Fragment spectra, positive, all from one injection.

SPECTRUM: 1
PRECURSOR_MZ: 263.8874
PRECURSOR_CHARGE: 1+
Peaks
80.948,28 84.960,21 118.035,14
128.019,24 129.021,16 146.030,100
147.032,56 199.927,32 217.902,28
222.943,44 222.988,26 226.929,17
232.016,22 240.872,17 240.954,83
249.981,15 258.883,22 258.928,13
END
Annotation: Reads as inorganic or metal-containing ion. RT = 0.7 min

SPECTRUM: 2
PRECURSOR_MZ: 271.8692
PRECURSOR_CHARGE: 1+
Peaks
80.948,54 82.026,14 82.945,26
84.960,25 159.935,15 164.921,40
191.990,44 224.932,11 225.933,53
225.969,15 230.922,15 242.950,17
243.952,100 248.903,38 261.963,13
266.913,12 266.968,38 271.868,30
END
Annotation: Reads as inorganic or metal-containing ion. RT = 0.7 min

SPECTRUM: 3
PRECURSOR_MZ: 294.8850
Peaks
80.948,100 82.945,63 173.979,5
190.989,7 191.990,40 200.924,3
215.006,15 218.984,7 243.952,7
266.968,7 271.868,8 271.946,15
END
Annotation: Reads as inorganic or metal-containing ion. RT = 0.7 min

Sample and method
Source given for the study: environmental samples
Acquired on: Q Exactive
Sample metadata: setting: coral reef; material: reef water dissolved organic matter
Title: Moorea2021 Diel PearlJam Recharge
Accession: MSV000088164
